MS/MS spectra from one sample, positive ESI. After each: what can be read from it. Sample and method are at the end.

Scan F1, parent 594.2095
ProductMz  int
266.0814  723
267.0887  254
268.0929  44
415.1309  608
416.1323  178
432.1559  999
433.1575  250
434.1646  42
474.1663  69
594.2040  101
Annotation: Precursor loses C6H10O5 to 432.1559. Tentative formulas, best first: C24H36NO16+, score 0.48; C30H32N3O10+, score 0.21. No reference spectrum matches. Retention time: 3.8 min.

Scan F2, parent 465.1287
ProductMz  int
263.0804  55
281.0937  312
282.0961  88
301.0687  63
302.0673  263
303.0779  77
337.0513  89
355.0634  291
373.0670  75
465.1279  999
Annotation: Precursor loses C6H10O5 to 303.0779. Likely formula C22H22N2O8 ([M+Na]+, ion C22H22N2NaO8+). Another ion of the same compound would help confirm this. Confidence 0.76. Retention time: 4.2 min.

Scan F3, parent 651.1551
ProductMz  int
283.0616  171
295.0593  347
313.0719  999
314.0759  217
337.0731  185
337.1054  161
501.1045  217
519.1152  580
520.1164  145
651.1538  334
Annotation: Precursor loses C5H8O4 to 519.1152. [M+H]+ of C29H30O17; probably Vitexin 6''-O-malonyl 2''-O-xyloside, O=C(O)CC(=O)OCC1OC(c2c(O)cc(O)c3c(=O)cc(-c4ccc(O)cc4)oc23)C(OC2OCC(O)C(O)C2O)C(O)C1O or a near isomer. Confidence 0.77. Retention time: 3.9 min.

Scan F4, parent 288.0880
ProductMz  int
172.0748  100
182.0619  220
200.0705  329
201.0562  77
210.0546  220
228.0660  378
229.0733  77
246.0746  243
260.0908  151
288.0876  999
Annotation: Precursor loses C2H4O2 to 228.0660. Fragment formulas: 260.0908 C14H14NO4+, 228.0660 C13H10NO3+, 200.0705 C12H10NO2+, 182.0619 C12H8NO+. Likely formula C15H13NO5 ([M+H]+, ion C15H14NO5+). Confidence 0.80. Retention time: 4.0 min.
Structure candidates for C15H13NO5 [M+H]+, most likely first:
- 2-[4-[(6-methoxycarbonyl-2-pyridinyl)oxy]phenyl]acetic acid, COC(=O)c1cccc(Oc2ccc(CC(=O)O)cc2)n1 (0.14)
- other (0.86)

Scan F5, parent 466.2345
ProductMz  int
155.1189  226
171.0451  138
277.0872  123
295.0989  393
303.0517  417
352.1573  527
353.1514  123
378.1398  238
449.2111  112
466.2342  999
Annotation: Precursor loses NH3 to 449.2111. Best ion formula, uncertain: C20H36NO11+. Another ion of the same compound would help confirm this. Retention time: 4.0 min.

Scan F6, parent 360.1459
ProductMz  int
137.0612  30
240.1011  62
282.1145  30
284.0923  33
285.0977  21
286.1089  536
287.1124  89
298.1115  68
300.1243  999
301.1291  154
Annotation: Precursor loses C2H4O2 to 300.1243. Best ion formula, uncertain: C19H22NO6+. Confidence 0.81. Retention time: 4.6 min.

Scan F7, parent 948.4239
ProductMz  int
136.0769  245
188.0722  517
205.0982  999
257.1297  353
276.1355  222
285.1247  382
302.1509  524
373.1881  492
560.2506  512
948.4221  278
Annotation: Peaks explained: 188.0722 C11H10NO2+, 136.0769 C8H10NO+. Best ion formula, uncertain: C49H58N9O11+. Confidence 0.72. Retention time: 4.8 min.

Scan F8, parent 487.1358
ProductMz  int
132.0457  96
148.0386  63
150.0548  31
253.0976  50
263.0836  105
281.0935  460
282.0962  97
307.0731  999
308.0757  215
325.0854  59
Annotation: Precursor loses C6H12O6 to 307.0731. Tentative formulas, best first: C23H23N2O10+, score 0.40. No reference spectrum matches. Retention time: 3.7 min.

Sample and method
Source given for the study: food metagenome
Instrument: maXis
Material: food and beverage
Extract: ethanol
Method: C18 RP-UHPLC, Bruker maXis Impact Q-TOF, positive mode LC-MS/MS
Study: Global Foodomics dataset 3500
